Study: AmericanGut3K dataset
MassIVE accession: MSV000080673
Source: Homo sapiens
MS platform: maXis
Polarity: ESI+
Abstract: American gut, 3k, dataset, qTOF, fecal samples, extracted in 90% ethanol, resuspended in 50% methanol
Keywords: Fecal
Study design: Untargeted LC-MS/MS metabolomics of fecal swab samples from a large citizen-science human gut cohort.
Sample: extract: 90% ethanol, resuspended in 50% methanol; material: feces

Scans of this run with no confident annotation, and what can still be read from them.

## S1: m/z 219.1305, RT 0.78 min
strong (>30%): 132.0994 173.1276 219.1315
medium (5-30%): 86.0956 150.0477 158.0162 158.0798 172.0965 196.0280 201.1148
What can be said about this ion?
No confident formula. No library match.

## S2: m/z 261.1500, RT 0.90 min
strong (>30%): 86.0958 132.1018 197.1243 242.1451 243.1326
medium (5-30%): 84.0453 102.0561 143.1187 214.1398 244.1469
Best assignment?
No confident formula. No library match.

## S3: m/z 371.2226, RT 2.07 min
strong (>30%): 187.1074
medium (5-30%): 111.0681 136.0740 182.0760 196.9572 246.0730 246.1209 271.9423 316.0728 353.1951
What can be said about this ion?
Best ion formula, uncertain: C23H31O4+. Much of the strong signal is not assigned to this ion.

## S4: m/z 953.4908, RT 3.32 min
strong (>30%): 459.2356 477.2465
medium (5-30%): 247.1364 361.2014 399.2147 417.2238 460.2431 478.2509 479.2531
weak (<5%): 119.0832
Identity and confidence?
Best ion formula, uncertain: C52H73O16+.
Fragment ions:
- 361.2014: C21H29O5+
- 399.2147: C24H31O5+
- 417.2238: C24H33O6+
- 459.2356: C26H35O7+
- 460.2431: C26H36O7+•
- 477.2465: C26H37O8+

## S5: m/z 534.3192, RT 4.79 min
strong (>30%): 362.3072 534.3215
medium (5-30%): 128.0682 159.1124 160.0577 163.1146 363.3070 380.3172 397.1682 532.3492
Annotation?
No confident formula. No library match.

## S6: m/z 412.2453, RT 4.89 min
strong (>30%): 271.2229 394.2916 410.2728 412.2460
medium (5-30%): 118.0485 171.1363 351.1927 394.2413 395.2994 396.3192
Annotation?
Ion formula C18H39NO7P+; adduct and structure open. A better scan would help confirm this.

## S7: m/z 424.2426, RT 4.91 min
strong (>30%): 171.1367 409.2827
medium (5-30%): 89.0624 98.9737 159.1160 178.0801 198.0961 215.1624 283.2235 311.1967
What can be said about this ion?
Losses from the precursor: C2H8NO4P to 283.2235. Small ions: 159.1160 C12H15+. No confident formula. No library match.

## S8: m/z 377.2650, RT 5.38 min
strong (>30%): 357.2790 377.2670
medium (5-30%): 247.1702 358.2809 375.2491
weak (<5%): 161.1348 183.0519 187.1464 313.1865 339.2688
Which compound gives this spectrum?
No confident formula. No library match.

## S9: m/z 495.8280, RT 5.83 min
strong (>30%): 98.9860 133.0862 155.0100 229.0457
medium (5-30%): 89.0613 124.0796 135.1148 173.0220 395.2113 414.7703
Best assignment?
Small ions: 133.0862 C6H13O3+. No confident formula. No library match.

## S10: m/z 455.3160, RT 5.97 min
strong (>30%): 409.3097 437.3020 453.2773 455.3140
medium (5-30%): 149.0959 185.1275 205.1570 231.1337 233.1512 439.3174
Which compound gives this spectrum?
Ion formula C29H43O4+; adduct and structure open.

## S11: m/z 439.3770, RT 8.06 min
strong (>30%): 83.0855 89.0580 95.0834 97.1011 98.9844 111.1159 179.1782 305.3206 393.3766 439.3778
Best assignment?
Best ion formula, uncertain: C27H51O4+.

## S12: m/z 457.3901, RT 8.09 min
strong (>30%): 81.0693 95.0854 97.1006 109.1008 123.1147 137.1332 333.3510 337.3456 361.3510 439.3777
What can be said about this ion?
Best ion formula, uncertain: C27H53O5+.
Fragment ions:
- 81.0693: C6H9+
- 95.0854: C7H11+
- 97.1006: C7H13+
- 109.1008: C8H13+
- 137.1332: C10H17+
- 333.3510: C24H45+
- 337.3456: C23H45O+
- 439.3777: C27H51O4+ (H2O lost)

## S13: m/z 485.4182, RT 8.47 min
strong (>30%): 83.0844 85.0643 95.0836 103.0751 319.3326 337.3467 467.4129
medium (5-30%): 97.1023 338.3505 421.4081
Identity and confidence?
Small ions: 83.0844 C6H11+. No confident formula. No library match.

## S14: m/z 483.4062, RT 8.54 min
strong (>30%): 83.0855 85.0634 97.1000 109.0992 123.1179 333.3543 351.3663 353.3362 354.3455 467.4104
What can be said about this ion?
Small ions: 97.1000 C7H13+, 83.0855 C6H11+. No confident formula. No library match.
